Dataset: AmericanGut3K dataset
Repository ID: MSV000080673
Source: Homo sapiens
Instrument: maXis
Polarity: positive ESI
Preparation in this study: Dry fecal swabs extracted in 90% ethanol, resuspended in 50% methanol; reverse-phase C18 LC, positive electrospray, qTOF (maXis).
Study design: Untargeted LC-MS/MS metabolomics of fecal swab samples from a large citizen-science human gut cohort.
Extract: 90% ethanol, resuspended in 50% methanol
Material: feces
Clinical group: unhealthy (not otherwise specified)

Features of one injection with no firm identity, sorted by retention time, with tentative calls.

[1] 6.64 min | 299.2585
81.0705 97 C6H9+
83.0849 160 C6H11+
97.1023 139
111.1176 84 C8H15+
123.1167 114 C9H15+
141.1284 324 C9H17O+
245.2269 180 C18H29+
253.2507 161
263.2384 231
281.2471 223 C18H33O2+
282.2536 85
282.2805 150
297.2358 81
299.2583 999 C18H35O3+ precursor
Best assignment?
Ion formula C18H35O3+; adduct and structure open. A better scan would help confirm this. Confidence 0.97.

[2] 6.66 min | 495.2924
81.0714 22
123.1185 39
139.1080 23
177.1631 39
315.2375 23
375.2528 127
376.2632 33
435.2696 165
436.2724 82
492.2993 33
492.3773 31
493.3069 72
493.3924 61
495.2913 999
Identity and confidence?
Best ion formula, uncertain: C25H44NaO8+.

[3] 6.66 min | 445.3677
123.1169 45 C9H15+
165.0912 999 C10H13O2+
166.0950 165
205.1235 62
443.3355 235
Annotation?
Likely formula C29H48O3 ([M+H]+, ion C29H49O3+). Likely class: Prenol lipids. Confidence 0.81.
Possible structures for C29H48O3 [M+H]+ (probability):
- 8% Cc1c(C)c2c(c(C)c1O)CCC(C)(CCCC(C)CCCC(C)CCCC(C)C=O)O2 (in silico)
- 4% Cc1c(C)c2c(c(C)c1O)CC(=O)C(C)(CCCC(C)CCCC(C)CCCC(C)C)O2
- 4% Cc1c(C)c2c(c(C)c1O)CCC(C)(CCCC(C)CCCC(C)CCCC1(C)CO1)O2 (in silico)
- 84% other

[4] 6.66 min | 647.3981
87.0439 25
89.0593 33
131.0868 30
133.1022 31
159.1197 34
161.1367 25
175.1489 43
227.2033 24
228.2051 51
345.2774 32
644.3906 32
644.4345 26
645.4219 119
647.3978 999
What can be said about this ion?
Best ion formula, uncertain: C37H59O7S+.

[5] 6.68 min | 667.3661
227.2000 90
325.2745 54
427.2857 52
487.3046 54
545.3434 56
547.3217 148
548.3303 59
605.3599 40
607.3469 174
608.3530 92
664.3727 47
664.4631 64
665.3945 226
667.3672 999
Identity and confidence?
Mass differences fit C2H4O2 to 607.3469, C6H12O6 to 487.3046.

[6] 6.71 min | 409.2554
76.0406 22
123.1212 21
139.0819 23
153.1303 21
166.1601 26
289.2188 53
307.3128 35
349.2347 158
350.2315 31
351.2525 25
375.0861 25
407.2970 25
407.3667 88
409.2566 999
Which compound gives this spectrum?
Best ion formula, uncertain: C21H38NaO6+. A better scan would help confirm this.

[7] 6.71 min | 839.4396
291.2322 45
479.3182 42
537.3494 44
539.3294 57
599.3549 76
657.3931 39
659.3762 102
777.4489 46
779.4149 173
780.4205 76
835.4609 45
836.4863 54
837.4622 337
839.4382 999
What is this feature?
Best ion formula, uncertain: C41H68NaO16+. A better scan would help confirm this.

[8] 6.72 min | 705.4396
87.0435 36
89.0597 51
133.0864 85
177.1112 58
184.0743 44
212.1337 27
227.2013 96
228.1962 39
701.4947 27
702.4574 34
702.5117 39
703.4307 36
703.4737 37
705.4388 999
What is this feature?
Fragments with one fitting formula: 133.0864 C6H13O3+, 89.0597 C4H9O2+, 87.0435 C4H7O2+. Often a marker: 133.0864 (polyethylene glycol unit), 89.0597 (polyethylene glycol unit); isomers are possible.
